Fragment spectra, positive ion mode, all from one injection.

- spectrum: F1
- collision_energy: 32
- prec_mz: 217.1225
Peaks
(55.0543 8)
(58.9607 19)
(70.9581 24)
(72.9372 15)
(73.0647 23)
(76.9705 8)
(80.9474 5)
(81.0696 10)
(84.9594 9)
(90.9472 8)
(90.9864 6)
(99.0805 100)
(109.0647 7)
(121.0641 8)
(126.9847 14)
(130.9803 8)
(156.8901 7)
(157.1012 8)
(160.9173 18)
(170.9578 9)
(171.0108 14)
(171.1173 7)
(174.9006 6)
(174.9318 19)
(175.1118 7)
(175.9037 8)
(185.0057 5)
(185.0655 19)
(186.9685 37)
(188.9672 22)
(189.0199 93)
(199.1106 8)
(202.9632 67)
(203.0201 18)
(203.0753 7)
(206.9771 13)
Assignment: Ion formula probably C14H17O2+. The spectrum may be mixed. Observed at 12.1 min.

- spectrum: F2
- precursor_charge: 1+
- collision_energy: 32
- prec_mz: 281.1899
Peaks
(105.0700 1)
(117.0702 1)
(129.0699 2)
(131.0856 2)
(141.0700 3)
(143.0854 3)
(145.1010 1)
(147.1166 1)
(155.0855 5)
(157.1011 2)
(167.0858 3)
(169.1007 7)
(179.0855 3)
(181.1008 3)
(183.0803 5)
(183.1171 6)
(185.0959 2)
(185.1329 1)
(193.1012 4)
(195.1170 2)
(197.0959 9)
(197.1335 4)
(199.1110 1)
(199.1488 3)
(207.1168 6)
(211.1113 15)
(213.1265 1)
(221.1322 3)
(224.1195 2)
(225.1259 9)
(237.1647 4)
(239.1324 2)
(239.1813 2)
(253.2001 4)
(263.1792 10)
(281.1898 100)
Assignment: [M+H-2H2O]+ of C20H28O3; a weak lead is 15-deoxy-PGJ2, CCCCCC=CC=C1C(=O)C=CC1CC=CCCCC(=O)O or something close to it. (p = 0.52). Observed at 12.2 min.
Assigned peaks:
105.0700 C8H9+
117.0702 C9H9+
129.0699 C10H9+
131.0856 C10H11+
141.0700 C11H9+
143.0854 C11H11+
145.1010 C11H13+
147.1166 C11H15+
155.0855 C12H11+
157.1011 C12H13+
167.0858 C13H11+
169.1007 C13H13+
179.0855 C14H11+
181.1008 C14H13+
183.0803 C13H11O+ loss of C7H14
183.1171 C14H15+ loss of C6H10O
185.0959 C13H13O+ loss of C7H12
185.1329 C14H17+ loss of C6H8O
193.1012 C15H13+ loss of C5H12O
195.1170 C15H15+ loss of C5H10O
197.0959 C14H13O+ loss of C6H12
197.1335 C15H17+ loss of C5H8O
199.1110 C14H15O+ loss of C6H10
199.1488 C15H19+ loss of C5H6O
207.1168 C16H15+ loss of C4H10O
211.1113 C15H15O+ loss of C5H10
221.1322 C17H17+ loss of C3H8O
224.1195 C16H16O+•
237.1647 C18H21+ loss of C2H4O
263.1792 C20H23+ loss of H2O
281.1898 C20H25O+ (precursor)
Possible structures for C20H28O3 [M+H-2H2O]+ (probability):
15-deoxy-PGJ2, CCCCCC=CC=C1C(=O)C=CC1CC=CCCCC(=O)O (0.21)
other (0.79)

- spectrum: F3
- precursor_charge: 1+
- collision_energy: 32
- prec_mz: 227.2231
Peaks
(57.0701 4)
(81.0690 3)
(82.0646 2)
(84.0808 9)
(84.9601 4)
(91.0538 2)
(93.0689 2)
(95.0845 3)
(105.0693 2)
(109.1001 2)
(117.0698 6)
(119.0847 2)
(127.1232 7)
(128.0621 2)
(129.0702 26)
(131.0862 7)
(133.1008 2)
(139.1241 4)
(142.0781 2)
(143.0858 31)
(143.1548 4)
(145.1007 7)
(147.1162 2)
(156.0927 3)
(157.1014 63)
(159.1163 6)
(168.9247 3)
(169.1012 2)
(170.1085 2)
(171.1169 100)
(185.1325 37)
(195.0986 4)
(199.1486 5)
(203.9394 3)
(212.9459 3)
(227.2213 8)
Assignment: Ion formula probably C12H27N4+. The call may need more than this one scan. Much of the strong signal is not assigned to this ion. The spectrum may be mixed. Observed at 12.2 min.

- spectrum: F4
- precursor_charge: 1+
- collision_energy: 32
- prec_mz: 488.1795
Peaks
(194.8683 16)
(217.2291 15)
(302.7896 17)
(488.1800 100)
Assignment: Ion formula probably C25H27N3NaO6+. This ion alone may not settle the call. Observed at 12.4 min.

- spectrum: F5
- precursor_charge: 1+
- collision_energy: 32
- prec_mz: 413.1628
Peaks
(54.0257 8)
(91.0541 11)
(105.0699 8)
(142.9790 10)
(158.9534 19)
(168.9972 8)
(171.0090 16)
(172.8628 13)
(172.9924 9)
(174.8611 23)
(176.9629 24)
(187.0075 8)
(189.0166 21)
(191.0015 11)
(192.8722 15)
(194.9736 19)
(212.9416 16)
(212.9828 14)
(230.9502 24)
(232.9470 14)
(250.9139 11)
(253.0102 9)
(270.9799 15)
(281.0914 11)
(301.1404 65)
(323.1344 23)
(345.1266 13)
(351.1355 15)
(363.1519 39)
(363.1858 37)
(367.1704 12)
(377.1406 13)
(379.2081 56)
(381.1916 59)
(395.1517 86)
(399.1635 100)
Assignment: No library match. No formula scored well. Precursor loses H2O to 395.1517. Low-mass fragments fit 105.0699 C8H9+, 91.0541 C7H7+. The spectrum may be mixed. Observed at 12.4 min.

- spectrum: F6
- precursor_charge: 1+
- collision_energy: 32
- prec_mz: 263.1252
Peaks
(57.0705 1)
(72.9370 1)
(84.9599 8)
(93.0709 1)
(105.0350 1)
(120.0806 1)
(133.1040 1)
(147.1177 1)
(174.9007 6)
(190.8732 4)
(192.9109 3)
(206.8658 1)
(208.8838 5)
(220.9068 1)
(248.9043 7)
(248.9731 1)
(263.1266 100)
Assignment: Reads as inorganic or metal-containing ion. (p = 0.80) The spectrum may be mixed. Observed at 12.5 min.

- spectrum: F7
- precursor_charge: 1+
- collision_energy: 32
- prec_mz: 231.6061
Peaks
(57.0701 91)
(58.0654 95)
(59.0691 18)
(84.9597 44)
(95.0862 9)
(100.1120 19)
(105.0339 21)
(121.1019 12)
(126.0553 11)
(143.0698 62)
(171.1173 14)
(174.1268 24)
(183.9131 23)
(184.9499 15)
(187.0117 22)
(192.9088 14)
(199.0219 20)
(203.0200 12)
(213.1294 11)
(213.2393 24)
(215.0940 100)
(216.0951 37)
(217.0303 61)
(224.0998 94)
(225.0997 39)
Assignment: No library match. No formula scored well. The spectrum may be mixed. Observed at 12.5 min.

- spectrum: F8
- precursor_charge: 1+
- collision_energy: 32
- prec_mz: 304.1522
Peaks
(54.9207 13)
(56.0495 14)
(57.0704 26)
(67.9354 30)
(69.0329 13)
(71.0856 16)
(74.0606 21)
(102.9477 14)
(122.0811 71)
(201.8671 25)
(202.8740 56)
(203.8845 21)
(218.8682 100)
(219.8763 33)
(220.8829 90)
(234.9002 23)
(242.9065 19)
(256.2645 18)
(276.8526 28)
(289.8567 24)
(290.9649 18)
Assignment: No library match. No formula scored well. Low-mass fragments fit 122.0811 C4H12NO3+, 74.0606 C3H8NO+, 71.0856 C5H11+, 57.0704 C4H9+, 56.0495 C3H6N+. Observed at 12.6 min.

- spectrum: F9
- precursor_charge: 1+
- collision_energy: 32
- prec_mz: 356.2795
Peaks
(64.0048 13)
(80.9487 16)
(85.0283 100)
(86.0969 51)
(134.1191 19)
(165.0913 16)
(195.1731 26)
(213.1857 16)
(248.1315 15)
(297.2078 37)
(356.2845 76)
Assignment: Probably CAR 13:1, C20H37NO4, as [M+H]+. (p = 0.72) The spectrum may be mixed. Observed at 12.8 min.
Assigned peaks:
85.0283 C4H5O2+
86.0969 C5H12N+
165.0913 C10H13O2+
213.1857 C13H25O2+

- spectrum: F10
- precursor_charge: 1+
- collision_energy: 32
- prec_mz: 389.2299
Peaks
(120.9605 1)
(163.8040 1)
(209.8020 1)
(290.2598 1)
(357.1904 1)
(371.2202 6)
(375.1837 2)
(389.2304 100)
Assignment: C21H34NaO5+; most likely C21H34O5 as [M+Na]+. No structure assigned. (p = 0.70). Observed at 12.8 min.
Assigned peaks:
371.2202 C21H32NaO4+ loss of H2O
389.2304 C21H34NaO5+ (precursor)
Possible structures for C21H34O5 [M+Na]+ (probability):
Arbaprostil, CCCCCC(C)(O)C=CC1C(O)CC(=O)C1CC=CCCCC(=O)O (0.30)
other (0.70)

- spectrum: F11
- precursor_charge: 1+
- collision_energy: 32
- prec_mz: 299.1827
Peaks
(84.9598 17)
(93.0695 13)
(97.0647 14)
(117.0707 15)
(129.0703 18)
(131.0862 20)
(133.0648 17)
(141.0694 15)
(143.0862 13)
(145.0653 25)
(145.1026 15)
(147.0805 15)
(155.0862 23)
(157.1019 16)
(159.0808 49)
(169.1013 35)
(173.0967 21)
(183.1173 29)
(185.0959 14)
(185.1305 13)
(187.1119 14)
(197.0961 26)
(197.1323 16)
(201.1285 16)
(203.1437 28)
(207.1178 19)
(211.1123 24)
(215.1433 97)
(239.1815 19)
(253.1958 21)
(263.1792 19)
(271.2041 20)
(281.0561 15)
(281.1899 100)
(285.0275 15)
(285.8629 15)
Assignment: Ion formula probably C20H25O2+. What was isolated is the M+2 isotope of that ion. (p = 0.71) The spectrum may be mixed. Observed at 12.8 min.

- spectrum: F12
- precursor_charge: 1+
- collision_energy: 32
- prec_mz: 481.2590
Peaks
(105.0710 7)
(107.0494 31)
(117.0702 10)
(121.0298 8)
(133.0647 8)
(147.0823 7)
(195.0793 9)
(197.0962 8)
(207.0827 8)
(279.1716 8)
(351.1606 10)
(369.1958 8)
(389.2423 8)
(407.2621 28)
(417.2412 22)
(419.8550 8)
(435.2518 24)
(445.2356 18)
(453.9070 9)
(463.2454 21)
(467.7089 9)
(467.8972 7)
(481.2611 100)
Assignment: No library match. No formula scored well. Low-mass fragments fit 117.0702 C9H9+, 107.0494 C7H7O+. Observed at 12.9 min.

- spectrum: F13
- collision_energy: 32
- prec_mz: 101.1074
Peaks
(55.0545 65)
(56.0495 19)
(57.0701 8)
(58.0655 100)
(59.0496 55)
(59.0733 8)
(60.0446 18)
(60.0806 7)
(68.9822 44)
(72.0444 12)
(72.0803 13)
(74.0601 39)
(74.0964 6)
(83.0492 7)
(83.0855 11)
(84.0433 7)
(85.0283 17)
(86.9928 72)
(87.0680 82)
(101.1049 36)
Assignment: Composition C5H13N2+; not identified further. This ion alone may not settle the call. Much of the strong signal is not assigned to this ion. The spectrum may be mixed. Observed at 12.9 min.

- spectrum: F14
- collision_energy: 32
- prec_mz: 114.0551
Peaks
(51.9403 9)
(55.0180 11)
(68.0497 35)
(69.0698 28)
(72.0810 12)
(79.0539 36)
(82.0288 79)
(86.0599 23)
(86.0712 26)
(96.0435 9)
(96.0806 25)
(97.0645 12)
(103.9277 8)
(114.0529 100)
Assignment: C5H8NO2+; most likely C5H7NO2 as [M+H]+. No structure assigned. The spectrum may be mixed. Observed at 12.9 min.

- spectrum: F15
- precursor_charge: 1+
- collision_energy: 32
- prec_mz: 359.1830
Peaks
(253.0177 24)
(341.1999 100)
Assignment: Composition C19H28NaO5+; not identified further. This ion alone may not settle the call. Observed at 12.9 min.

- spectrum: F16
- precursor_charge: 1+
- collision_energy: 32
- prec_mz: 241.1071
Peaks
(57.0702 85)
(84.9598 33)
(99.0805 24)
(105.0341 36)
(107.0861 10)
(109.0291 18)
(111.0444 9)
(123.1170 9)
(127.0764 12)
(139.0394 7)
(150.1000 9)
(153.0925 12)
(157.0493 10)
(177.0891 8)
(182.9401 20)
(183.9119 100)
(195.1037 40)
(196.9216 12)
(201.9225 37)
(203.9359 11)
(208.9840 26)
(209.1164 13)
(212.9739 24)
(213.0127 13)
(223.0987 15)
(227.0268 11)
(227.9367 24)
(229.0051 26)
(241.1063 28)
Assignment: Ion formula probably C12H17O5+. Observed at 12.9 min.

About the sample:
Organism: Homo sapiens
MS platform: Thermo Q Exactive HF-X Orbitrap
Preparation in this study: Seminal plasma (50 µL) extracted with methanol containing tryptophan-d5, dried, reconstituted in water-methanol; reversed-phase UPLC HSS T3 C18, Q Exactive HF-X Orbitrap.
Clinical group: low semen quality
Material: seminal plasma
Birth outcome: Live birth
Run details: seminal quality: LSQ
Project: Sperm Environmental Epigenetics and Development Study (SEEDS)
